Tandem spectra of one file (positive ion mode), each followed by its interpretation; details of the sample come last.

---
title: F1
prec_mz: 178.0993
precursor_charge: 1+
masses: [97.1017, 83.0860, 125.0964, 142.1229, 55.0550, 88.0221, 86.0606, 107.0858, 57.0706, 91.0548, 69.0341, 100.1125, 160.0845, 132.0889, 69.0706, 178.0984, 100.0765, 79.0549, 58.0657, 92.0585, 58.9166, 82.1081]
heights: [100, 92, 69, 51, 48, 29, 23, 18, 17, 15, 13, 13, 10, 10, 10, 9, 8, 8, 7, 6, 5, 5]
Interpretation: Tentatively 8-chlorooctanamide, NC(=O)CCCCCCCCl (C8H16ClNO, [M+H]+). RT 5.7 min.
Assigned peaks: 178.0984 C8H17ClNO+ precursor; 142.1229 C8H16NO+ loss of HCl; 100.1125 C6H14N+ loss of C2H3ClO; 100.0765 C5H10NO+ loss of C3H7Cl; 97.1017 C7H13+ loss of CH4ClNO; 86.0606 C4H8NO+ loss of C4H9Cl; 83.0860 C6H11+ loss of C2H6ClNO; 79.0549 C6H7+ loss of C2H10ClNO; 69.0706 C5H9+; 69.0341 C4H5O+; 58.0657 C3H8N+; 57.0706 C4H9+; 55.0550 C4H7+
Ranked candidates for C8H16ClNO [M+H]+: 8-chlorooctanamide, NC(=O)CCCCCCCCl (60%); something else (40%)

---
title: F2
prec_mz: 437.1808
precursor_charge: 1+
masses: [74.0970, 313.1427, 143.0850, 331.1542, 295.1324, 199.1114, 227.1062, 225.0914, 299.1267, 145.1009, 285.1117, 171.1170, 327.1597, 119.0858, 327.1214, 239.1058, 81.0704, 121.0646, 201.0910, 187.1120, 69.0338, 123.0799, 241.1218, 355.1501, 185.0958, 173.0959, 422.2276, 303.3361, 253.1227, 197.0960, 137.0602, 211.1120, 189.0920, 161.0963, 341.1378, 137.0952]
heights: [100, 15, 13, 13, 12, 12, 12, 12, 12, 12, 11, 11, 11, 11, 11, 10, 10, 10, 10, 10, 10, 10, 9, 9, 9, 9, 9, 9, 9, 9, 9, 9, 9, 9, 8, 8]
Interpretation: Tentative composition C22H29O9+. RT 5.8 min.

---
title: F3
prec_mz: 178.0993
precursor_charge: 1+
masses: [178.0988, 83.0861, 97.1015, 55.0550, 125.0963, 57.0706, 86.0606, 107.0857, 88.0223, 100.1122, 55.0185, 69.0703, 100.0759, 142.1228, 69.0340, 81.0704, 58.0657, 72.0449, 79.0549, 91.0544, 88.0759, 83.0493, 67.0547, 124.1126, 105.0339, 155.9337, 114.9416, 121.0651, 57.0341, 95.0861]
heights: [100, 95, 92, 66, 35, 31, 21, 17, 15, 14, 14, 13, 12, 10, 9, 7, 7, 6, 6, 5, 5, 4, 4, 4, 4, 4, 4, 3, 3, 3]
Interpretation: C8H17ClNO+; most likely C8H16ClNO as [M+H]+. No structure assigned. RT 6.0 min.
Assigned peaks: 178.0988 C8H17ClNO+ precursor; 142.1228 C8H16NO+ loss of HCl; 124.1126 C8H14N+ loss of H3ClO; 100.1122 C6H14N+ loss of C2H3ClO; 100.0759 C5H10NO+ loss of C3H7Cl; 97.1015 C7H13+ loss of CH4ClNO; 88.0759 C4H10NO+ loss of C4H7Cl; 86.0606 C4H8NO+ loss of C4H9Cl; 83.0861 C6H11+ loss of C2H6ClNO; 83.0493 C5H7O+ loss of C3H10ClN; 81.0704 C6H9+ loss of C2H8ClNO; 79.0549 C6H7+ loss of C2H10ClNO; 72.0449 C3H6NO+; 69.0703 C5H9+; 69.0340 C4H5O+; 67.0547 C5H7+; 58.0657 C3H8N+; 57.0706 C4H9+; 55.0550 C4H7+; 55.0185 C3H3O+
Ranked candidates for C8H16ClNO [M+H]+: 8-chlorooctanamide, NC(=O)CCCCCCCCl (34%); 3-chlorooctanamide, CCCCCC(Cl)CC(N)=O (6%); something else (60%)

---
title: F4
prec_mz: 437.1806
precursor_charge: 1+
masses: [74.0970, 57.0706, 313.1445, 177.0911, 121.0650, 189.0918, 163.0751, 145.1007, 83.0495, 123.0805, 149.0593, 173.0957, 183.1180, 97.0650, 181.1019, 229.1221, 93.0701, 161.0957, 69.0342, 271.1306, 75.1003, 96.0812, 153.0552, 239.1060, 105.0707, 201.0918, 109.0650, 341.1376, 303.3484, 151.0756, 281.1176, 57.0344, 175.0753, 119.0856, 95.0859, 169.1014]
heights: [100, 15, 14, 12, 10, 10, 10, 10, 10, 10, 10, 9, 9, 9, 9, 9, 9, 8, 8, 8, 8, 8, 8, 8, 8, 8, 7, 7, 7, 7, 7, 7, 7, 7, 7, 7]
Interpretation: Tentative composition C22H29O9+. Much of the strong signal is not assigned to this ion. RT 6.0 min.

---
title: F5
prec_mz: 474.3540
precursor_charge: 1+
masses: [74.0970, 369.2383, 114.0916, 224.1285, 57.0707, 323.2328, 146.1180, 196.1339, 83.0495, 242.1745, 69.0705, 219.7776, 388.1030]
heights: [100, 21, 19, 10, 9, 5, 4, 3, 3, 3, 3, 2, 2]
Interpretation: Fragments with one fitting formula: 114.0916 C6H12NO+, 74.0970 C4H12N+. Candidate ion formulas, none certain: C24H48N3O6+ (56% of fragment height). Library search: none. RT 6.0 min.

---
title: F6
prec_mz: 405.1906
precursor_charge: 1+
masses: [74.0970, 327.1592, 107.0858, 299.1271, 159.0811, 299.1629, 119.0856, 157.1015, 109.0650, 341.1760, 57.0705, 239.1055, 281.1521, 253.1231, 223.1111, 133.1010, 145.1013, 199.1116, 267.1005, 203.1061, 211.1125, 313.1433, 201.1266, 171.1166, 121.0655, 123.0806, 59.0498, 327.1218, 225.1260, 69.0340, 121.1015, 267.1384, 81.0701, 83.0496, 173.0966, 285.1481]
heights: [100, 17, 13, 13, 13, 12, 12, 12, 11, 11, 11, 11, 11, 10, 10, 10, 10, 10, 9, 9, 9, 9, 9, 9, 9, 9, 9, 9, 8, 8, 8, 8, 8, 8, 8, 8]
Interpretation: Tentative composition C22H29O7+. RT 6.3 min.

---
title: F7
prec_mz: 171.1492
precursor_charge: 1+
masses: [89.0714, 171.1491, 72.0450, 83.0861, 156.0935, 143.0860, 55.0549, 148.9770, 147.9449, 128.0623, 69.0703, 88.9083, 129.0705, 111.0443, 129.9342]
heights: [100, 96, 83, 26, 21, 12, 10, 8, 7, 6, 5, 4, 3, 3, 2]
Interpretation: Tentatively 3-Cyclohexyl-1,1-dimethylurea, CN(C)C(=O)NC1CCCCC1 (C9H18N2O, [M+H]+). RT 6.5 min.
Assigned peaks: 171.1491 C9H19N2O+ precursor; 89.0714 C3H9N2O+ loss of C6H10; 83.0861 C6H11+ loss of C3H8N2O; 72.0450 C3H6NO+ loss of C6H13N; 69.0703 C5H9+; 55.0549 C4H7+
Ranked candidates for C9H18N2O [M+H]+: 3-Cyclohexyl-1,1-dimethylurea, CN(C)C(=O)NC1CCCCC1 (55%); something else (45%)

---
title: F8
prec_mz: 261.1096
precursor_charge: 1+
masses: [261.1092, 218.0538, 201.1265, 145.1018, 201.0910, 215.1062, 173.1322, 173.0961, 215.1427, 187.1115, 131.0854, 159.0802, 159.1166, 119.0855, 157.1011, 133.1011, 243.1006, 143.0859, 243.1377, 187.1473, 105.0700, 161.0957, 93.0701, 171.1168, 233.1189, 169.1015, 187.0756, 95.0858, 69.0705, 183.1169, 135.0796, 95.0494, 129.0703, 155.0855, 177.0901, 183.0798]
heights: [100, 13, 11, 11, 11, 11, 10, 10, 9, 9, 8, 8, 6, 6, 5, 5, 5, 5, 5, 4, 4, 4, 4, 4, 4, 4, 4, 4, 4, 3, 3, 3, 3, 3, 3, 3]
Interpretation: C13H18NaO4+; most likely C13H18O4 as [M+Na]+. No structure assigned. RT 6.6 min.
Assigned peaks: 261.1092 C13H18NaO4+ precursor; 243.1006 C13H16NaO3+ loss of H2O; 201.0910 C13H13O2+ loss of H5NaO2; 187.1115 C13H15O+ loss of H3NaO3; 187.0756 C12H11O2+ loss of CH7NaO2; 177.0901 C9H14NaO2+ loss of C4H4O2; 173.0961 C12H13O+ loss of CH5NaO3; 169.1015 C13H13+ loss of H5NaO4; 161.0957 C11H13O+; 159.1166 C12H15+; 159.0802 C11H11O+; 157.1011 C12H13+; 155.0855 C12H11+; 145.1018 C11H13+; 143.0859 C11H11+; 133.1011 C10H13+; 131.0854 C10H11+; 129.0703 C10H9+; 119.0855 C9H11+; 105.0700 C8H9+; 95.0858 C7H11+; 95.0494 C6H7O+; 93.0701 C7H9+; 69.0705 C5H9+

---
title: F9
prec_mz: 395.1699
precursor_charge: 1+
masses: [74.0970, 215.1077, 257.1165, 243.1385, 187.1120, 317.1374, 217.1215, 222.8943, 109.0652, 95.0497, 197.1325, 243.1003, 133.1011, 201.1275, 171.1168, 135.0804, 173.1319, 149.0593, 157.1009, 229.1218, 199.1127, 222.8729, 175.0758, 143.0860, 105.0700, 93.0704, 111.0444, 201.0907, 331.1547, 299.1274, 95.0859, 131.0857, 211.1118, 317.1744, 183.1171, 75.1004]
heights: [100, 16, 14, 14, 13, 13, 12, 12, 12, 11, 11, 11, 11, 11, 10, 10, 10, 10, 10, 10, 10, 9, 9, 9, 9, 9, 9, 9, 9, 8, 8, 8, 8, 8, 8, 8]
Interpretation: Tentative composition C20H27O8+. RT 6.6 min.

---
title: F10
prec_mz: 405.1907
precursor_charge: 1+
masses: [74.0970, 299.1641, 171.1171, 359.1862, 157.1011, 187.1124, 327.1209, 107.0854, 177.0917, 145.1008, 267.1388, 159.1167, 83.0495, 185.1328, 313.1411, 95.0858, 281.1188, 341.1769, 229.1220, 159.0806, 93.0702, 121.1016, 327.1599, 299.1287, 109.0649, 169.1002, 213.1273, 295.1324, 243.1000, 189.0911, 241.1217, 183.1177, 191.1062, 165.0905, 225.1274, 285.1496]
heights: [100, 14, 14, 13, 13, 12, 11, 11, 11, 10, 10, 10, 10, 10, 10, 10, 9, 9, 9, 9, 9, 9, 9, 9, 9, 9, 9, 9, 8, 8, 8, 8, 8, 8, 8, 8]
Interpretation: Tentative composition C22H29O7+. RT 6.6 min.
Assigned peaks: 359.1862 C21H27O5+ loss of CH2O2; 327.1599 C20H23O4+ loss of C2H6O3; 299.1641 C19H23O3+; 299.1287 C18H19O4+; 285.1496 C18H21O3+; 267.1388 C18H19O2+; 225.1274 C16H17O+; 213.1273 C15H17O+; 189.0911 C12H13O2+; 187.1124 C13H15O+; 185.1328 C14H17+; 183.1177 C14H15+; 177.0917 C11H13O2+; 171.1171 C13H15+; 165.0905 C10H13O2+; 159.1167 C12H15+; 159.0806 C11H11O+; 157.1011 C12H13+; 145.1008 C11H13+; 121.1016 C9H13+; 109.0649 C7H9O+; 107.0854 C8H11+; 95.0858 C7H11+; 93.0702 C7H9+; 83.0495 C5H7O+

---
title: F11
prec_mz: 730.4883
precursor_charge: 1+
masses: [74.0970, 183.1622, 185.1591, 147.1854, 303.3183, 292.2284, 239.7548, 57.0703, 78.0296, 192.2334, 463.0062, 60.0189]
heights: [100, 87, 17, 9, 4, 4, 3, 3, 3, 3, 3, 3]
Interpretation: Fragments with one fitting formula: 74.0970 C4H12N+. Candidate ion formulas, none certain: C42H68NO9+ (57% of fragment height). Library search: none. RT 6.6 min.

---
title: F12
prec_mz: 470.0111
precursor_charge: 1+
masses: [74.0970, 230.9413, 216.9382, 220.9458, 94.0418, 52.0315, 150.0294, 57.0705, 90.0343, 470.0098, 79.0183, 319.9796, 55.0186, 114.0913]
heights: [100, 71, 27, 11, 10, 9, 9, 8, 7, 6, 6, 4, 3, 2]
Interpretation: Fragments with one fitting formula: 90.0343 C6H4N+, 79.0183 C5H3O+, 74.0970 C4H12N+, 57.0705 C4H9+. No formula scored well. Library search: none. RT 6.7 min.

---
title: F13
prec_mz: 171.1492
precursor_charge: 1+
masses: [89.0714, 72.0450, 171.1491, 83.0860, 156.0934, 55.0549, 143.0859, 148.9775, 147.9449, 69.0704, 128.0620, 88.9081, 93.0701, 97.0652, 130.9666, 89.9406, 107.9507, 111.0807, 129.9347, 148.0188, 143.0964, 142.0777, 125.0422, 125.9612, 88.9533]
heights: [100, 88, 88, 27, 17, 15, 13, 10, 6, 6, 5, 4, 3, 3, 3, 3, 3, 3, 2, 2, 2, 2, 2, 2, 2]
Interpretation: Tentatively 3-Cyclohexyl-1,1-dimethylurea, CN(C)C(=O)NC1CCCCC1 (C9H18N2O, [M+H]+). RT 6.7 min.
Assigned peaks: 171.1491 C9H19N2O+ precursor; 89.0714 C3H9N2O+ loss of C6H10; 83.0860 C6H11+ loss of C3H8N2O; 72.0450 C3H6NO+ loss of C6H13N; 69.0704 C5H9+; 55.0549 C4H7+
Ranked candidates for C9H18N2O [M+H]+: 3-Cyclohexyl-1,1-dimethylurea, CN(C)C(=O)NC1CCCCC1 (54%); something else (46%)

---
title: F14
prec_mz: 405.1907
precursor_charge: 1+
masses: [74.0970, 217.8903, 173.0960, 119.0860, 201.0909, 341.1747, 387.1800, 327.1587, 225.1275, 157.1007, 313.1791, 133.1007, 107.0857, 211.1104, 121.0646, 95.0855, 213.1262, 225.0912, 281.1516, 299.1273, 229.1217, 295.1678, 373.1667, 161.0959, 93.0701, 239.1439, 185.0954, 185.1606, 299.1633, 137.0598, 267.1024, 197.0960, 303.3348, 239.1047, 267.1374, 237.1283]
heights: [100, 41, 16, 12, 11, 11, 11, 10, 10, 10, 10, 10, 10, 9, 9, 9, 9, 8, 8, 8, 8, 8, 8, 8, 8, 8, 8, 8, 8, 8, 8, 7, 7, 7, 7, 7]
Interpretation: C22H29O7+; most likely C22H28O7 as [M+H]+. No structure assigned. Much of the strong signal is not assigned to this ion. RT 6.7 min.

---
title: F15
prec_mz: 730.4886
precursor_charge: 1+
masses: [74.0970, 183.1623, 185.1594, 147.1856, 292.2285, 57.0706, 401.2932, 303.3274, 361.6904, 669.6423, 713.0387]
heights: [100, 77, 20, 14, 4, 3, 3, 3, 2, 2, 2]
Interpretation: Fragments with one fitting formula: 74.0970 C4H12N+. Candidate ion formulas, none certain: C42H68NO9+ (56% of fragment height). If right, neutral C42H67NO9, [M+H]+. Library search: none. RT 6.8 min.

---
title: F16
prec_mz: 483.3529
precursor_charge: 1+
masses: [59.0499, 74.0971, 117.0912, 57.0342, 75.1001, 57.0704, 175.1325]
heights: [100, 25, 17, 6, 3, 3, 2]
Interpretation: [M+H]+ of C24H50O9; probably PPG (8), CC(O)COC(C)COC(C)COC(C)COC(C)COC(C)COC(C)COC(C)CO or a near isomer. RT 6.9 min.
Assigned peaks: 117.0912 C6H13O2+; 59.0499 C3H7O+; 57.0342 C3H5O+
Ranked candidates for C24H50O9 [M+H]+: PPG (8), CC(O)COC(C)COC(C)COC(C)COC(C)COC(C)COC(C)COC(C)CO (43%); CC(O)COC(C)COC(C)COC(C)COCC(C)OCC(C)OCC(C)OCC(C)O (6%); something else (51%)

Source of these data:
Source given for the study: environmental samples
Acquired on: Q Exactive
Method: LC-MS/MS positive mode, Q Exactive
Material: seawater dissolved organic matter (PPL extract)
Setting: CTD cast seawater
Title: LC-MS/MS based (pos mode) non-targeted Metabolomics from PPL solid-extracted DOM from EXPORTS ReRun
